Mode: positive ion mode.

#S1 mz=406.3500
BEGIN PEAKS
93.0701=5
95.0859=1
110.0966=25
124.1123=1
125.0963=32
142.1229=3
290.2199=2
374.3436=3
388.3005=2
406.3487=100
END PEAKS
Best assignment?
Fragments with one fitting formula: 142.1229 C8H16NO+, 125.0963 C8H13O+, 110.0966 C7H12N+, 93.0701 C7H9+. RT = 11.9 min

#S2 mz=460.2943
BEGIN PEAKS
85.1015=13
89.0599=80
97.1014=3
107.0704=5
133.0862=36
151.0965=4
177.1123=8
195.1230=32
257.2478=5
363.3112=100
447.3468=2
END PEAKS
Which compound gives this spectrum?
Likely CCCCCCCCCCCCOCCOCCOCCOCCOS(=O)(=O)O or a close isomer (C20H42O8S, [M+NH4]+). Class: Organic sulfuric acids and derivatives. RT = 11.6 min.
Peak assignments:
363.3112 C20H43O5+ (H3NO3S lost)
257.2478 C16H33O2+
195.1230 C8H19O5+
177.1123 C8H17O4+
151.0965 C6H15O4+
133.0862 C6H13O3+
107.0704 C4H11O3+
89.0599 C4H9O2+
85.1015 C6H13+
Possible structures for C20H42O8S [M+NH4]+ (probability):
CCCCCCCCCCCCOCCOCCOCCOCCOS(=O)(=O)O, p=75%
other, p=25%

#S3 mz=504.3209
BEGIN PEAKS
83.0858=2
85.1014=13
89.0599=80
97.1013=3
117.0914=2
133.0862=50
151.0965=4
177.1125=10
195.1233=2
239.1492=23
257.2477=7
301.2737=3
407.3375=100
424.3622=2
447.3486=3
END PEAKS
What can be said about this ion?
Likely C12-alkyl-5-ethoxy-sulfate, CCCCCCCCCCCCOCCOCCOCCOCCOCCOS(=O)(=O)O or a close isomer (C22H46O9S, [M+NH4]+). Class: Organic sulfuric acids and derivatives. RT = 11.7 min.
Peak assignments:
407.3375 C22H47O6+ (H3NO3S lost)
257.2477 C16H33O2+
239.1492 C10H23O6+
177.1125 C8H17O4+
133.0862 C6H13O3+
89.0599 C4H9O2+
85.1014 C6H13+
Possible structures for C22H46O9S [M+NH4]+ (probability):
C12-alkyl-5-ethoxy-sulfate, CCCCCCCCCCCCOCCOCCOCCOCCOCCOS(=O)(=O)O, p=74%
other, p=26%

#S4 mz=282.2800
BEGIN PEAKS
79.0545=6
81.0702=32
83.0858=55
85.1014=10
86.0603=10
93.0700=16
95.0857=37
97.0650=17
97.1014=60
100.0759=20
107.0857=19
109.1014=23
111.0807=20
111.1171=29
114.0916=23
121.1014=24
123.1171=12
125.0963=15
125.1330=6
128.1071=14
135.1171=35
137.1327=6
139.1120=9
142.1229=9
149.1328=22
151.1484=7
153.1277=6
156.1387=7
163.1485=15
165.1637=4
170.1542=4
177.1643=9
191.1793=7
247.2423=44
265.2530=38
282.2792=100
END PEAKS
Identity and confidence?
Tentatively the lipid FA 18:1 amide (C18H35NO, [M+H]+). RT = 11.7 min.
Peak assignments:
282.2792 C18H36NO+ precursor
265.2530 C18H33O+ (NH3 lost)
247.2423 C18H31+ (H2O + NH3 lost)
170.1542 C10H20NO+
165.1637 C12H21+
156.1387 C9H18NO+
153.1277 C10H17O+
151.1484 C11H19+
149.1328 C11H17+
142.1229 C8H16NO+
139.1120 C9H15O+
137.1327 C10H17+
135.1171 C10H15+
128.1071 C7H14NO+
125.1330 C9H17+
125.0963 C8H13O+
123.1171 C9H15+
121.1014 C9H13+
114.0916 C6H12NO+
111.1171 C8H15+
111.0807 C7H11O+
109.1014 C8H13+
107.0857 C8H11+
100.0759 C5H10NO+
97.1014 C7H13+
97.0650 C6H9O+
95.0857 C7H11+
93.0700 C7H9+
86.0603 C4H8NO+
85.1014 C6H13+
83.0858 C6H11+
81.0702 C6H9+
79.0545 C6H7+

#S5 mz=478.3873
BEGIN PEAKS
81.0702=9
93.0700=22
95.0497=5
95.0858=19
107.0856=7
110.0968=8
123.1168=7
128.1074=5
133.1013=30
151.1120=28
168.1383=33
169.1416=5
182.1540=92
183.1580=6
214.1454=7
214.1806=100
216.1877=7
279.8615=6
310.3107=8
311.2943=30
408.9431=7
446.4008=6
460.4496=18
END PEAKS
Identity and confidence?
Fragments with one fitting formula: 168.1383 C10H18NO+, 151.1120 C10H15O+, 133.1013 C10H13+, 128.1074 C7H14NO+, 123.1168 C9H15+, 110.0968 C7H12N+, 107.0856 C8H11+, 95.0858 C7H11+, 93.0700 C7H9+, 81.0702 C6H9+. RT = 12.0 min

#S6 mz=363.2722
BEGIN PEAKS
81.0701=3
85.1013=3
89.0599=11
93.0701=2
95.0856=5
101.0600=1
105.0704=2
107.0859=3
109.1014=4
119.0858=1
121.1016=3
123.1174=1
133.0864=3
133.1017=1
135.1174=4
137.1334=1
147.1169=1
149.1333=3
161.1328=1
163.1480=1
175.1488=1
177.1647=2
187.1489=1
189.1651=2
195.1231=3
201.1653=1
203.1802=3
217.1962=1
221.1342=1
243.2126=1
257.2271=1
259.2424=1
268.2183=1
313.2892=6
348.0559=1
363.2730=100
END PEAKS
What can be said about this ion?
Fragments with one fitting formula: 163.1480 C12H19+, 161.1328 C12H17+, 149.1333 C11H17+, 147.1169 C11H15+, 135.1174 C10H15+, 133.1017 C10H13+, 133.0864 C6H13O3+, 123.1174 C9H15+, 121.1016 C9H13+, 119.0858 C9H11+, 109.1014 C8H13+, 107.0859 C8H11+, 105.0704 C8H9+, 101.0600 C5H9O2+, 95.0856 C7H11+, 93.0701 C7H9+, 89.0599 C4H9O2+, 85.1013 C6H13+, 81.0701 C6H9+. RT = 11.6 min

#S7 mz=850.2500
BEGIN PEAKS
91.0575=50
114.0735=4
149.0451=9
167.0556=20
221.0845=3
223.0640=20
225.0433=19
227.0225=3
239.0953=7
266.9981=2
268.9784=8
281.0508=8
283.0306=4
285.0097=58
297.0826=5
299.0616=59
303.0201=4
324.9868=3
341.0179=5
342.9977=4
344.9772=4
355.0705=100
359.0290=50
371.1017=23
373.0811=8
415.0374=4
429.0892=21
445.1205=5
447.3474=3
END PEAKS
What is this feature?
Reads as siloxane background ion. RT = 11.6 min

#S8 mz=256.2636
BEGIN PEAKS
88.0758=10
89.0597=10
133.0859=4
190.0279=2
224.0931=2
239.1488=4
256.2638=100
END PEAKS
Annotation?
The ion is C16H34NO+. A better scan would help confirm this. RT = 11.7 min

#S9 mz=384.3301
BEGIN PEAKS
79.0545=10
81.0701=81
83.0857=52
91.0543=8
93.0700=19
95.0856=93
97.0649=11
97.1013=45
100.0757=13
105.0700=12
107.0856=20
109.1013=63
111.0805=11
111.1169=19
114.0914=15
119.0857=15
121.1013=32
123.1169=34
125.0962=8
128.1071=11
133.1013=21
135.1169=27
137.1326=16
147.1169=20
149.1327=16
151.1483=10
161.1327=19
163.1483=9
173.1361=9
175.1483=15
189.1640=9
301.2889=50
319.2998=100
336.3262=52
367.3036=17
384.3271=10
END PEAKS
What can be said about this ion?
Ion C23H46NOS+, likely [M+H]+ of C23H45NOS; structure open. RT = 11.9 min.
Peak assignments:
384.3271 C23H46NOS+ precursor
367.3036 C23H43OS+ (NH3 lost)
336.3262 C22H42NO+ (CH4S lost)
319.2998 C22H39O+ (CH7NS lost)
301.2889 C22H37+ (CH9NOS lost)
189.1640 C14H21+
175.1483 C13H19+
173.1361 C10H21S+
163.1483 C12H19+
161.1327 C12H17+
151.1483 C11H19+
149.1327 C11H17+
147.1169 C11H15+
137.1326 C10H17+
135.1169 C10H15+
133.1013 C10H13+
128.1071 C7H14NO+
125.0962 C8H13O+
123.1169 C9H15+
121.1013 C9H13+
119.0857 C9H11+
114.0914 C6H12NO+
111.1169 C8H15+
111.0805 C7H11O+
109.1013 C8H13+
107.0856 C8H11+
105.0700 C8H9+
100.0757 C5H10NO+
97.1013 C7H13+
97.0649 C6H9O+
95.0856 C7H11+
93.0700 C7H9+
91.0543 C7H7+
83.0857 C6H11+
81.0701 C6H9+
79.0545 C6H7+

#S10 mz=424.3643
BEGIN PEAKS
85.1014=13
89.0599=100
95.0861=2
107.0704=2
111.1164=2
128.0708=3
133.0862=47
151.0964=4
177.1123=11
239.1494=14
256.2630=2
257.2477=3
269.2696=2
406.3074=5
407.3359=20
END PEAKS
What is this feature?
Likely Laureth-5, CCCCCCCCCCCCOCCOCCOCCOCCOCCO or a close isomer (C22H46O6, [M+NH4]+). Class: Organooxygen compounds. RT = 11.8 min.
Peak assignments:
407.3359 C22H47O6+ (NH3 lost)
239.1494 C10H23O6+
85.1014 C6H13+
Possible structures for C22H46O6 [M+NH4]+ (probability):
Laureth-5, CCCCCCCCCCCCOCCOCCOCCOCCOCCO, p=81%
other, p=19%

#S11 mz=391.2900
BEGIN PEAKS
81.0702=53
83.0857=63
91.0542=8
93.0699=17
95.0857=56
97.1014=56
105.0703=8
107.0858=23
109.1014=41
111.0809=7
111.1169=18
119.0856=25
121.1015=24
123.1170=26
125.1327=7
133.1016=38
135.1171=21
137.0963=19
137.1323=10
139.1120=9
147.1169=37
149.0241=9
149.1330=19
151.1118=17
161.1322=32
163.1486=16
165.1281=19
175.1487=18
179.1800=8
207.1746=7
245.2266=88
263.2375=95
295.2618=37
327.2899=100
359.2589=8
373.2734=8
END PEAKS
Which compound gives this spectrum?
Fragments with one fitting formula: 165.1281 C11H17O+, 163.1486 C12H19+, 161.1322 C12H17+, 151.1118 C10H15O+, 149.1330 C11H17+, 147.1169 C11H15+, 139.1120 C9H15O+, 137.1323 C10H17+, 137.0963 C9H13O+, 135.1171 C10H15+, 133.1016 C10H13+, 125.1327 C9H17+, 123.1170 C9H15+, 121.1015 C9H13+, 119.0856 C9H11+, 111.1169 C8H15+, 111.0809 C7H11O+, 109.1014 C8H13+, 107.0858 C8H11+, 105.0703 C8H9+, 97.1014 C7H13+, 95.0857 C7H11+, 93.0699 C7H9+, 91.0542 C7H7+, 83.0857 C6H11+, 81.0702 C6H9+. RT = 11.8 min

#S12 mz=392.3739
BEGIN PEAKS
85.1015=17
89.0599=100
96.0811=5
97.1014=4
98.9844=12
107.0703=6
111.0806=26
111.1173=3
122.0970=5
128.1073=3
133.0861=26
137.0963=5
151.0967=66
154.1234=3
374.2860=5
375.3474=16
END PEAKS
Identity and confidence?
Tentatively 2-[2-(2-hexadecoxyethoxy)ethoxy]ethanol, CCCCCCCCCCCCCCCCOCCOCCOCCO or a related isomer (C22H46O4, [M+NH4]+). Class: Organooxygen compounds. RT = 11.9 min.
Peak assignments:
375.3474 C22H47O4+ (NH3 lost)
151.0967 C6H15O4+
137.0963 C9H13O+
111.0806 C7H11O+
107.0703 C4H11O3+
97.1014 C7H13+
85.1015 C6H13+
Possible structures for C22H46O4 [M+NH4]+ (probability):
2-[2-(2-hexadecoxyethoxy)ethoxy]ethanol, CCCCCCCCCCCCCCCCOCCOCCOCCO, p=70%
other, p=30%

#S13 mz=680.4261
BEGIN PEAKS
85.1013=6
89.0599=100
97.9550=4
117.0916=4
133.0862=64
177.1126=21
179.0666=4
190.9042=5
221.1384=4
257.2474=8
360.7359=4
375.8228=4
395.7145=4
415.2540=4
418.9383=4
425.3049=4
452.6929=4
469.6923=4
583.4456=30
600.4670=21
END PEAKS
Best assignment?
Tentatively CCCCCCCCCCCCOCCOCCOCCOCCOCCOCCOCCOCCOCCOS(=O)(=O)O or a related isomer (C30H62O13S, [M+NH4]+). RT = 12.0 min.
Peak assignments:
415.2540 C18H39O10+
257.2474 C16H33O2+
221.1384 C10H21O5+
177.1126 C8H17O4+
133.0862 C6H13O3+
117.0916 C6H13O2+
89.0599 C4H9O2+
85.1013 C6H13+
Possible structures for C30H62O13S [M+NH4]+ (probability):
CCCCCCCCCCCCOCCOCCOCCOCCOCCOCCOCCOCCOCCOS(=O)(=O)O, p=56%
other, p=44%

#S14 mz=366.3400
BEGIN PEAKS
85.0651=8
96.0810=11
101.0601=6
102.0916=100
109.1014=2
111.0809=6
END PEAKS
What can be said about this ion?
Fragments with one fitting formula: 111.0809 C7H11O+, 102.0916 C5H12NO+, 101.0601 C5H9O2+, 96.0810 C6H10N+, 85.0651 C5H9O+. RT = 11.7 min

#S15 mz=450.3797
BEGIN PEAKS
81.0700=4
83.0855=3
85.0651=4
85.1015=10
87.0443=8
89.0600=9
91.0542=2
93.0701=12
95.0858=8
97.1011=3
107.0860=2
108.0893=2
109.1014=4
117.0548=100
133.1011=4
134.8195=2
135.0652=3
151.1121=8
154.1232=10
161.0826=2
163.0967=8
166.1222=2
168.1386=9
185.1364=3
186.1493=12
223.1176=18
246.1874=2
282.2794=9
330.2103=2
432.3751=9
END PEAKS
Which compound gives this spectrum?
Tentatively methyl 2-[2-[2-(2-pentadecoxyethoxy)ethoxy]ethoxy]acetate, CCCCCCCCCCCCCCCOCCOCCOCCOCC(=O)OC or a related isomer (C24H48O6, [M+NH4]+). RT = 11.8 min.
Peak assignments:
223.1176 C9H19O6+
186.1493 C10H20NO2+
168.1386 C10H18NO+
163.0967 C7H15O4+
154.1232 C9H16NO+
151.1121 C10H15O+
117.0548 C5H9O3+
109.1014 C8H13+
95.0858 C7H11+
93.0701 C7H9+
87.0443 C4H7O2+
85.1015 C6H13+
85.0651 C5H9O+
81.0700 C6H9+
Possible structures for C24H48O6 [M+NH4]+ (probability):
methyl 2-[2-[2-(2-pentadecoxyethoxy)ethoxy]ethoxy]acetate, CCCCCCCCCCCCCCCOCCOCCOCCOCC(=O)OC, p=66%
other, p=34%

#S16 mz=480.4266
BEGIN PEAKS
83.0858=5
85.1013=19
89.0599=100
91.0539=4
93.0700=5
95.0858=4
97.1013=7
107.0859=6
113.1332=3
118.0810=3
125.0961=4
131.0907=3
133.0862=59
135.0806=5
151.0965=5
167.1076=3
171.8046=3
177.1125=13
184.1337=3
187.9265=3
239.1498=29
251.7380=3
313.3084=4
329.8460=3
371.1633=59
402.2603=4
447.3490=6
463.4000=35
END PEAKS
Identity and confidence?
Tentatively 2-[2-[2-[2-(2-hexadecoxyethoxy)ethoxy]ethoxy]ethoxy]ethanol, CCCCCCCCCCCCCCCCOCCOCCOCCOCCOCCO or a related isomer (C26H54O6, [M+NH4]+). Class: Organooxygen compounds. RT = 11.9 min.
Peak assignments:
463.4000 C26H55O6+ (NH3 lost)
239.1498 C10H23O6+
151.0965 C6H15O4+
135.0806 C9H11O+
107.0859 C8H11+
97.1013 C7H13+
95.0858 C7H11+
93.0700 C7H9+
85.1013 C6H13+
83.0858 C6H11+
Possible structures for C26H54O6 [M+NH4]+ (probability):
2-[2-[2-[2-(2-hexadecoxyethoxy)ethoxy]ethoxy]ethoxy]ethanol, CCCCCCCCCCCCCCCCOCCOCCOCCOCCOCCO, p=67%
other, p=33%

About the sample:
Source given for the study: environmental samples
Acquired on: Q Exactive
Run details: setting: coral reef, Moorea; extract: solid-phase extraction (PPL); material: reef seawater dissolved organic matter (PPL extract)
Title: Environmental Metabolomics from coral reef DOM from Moorea
Repository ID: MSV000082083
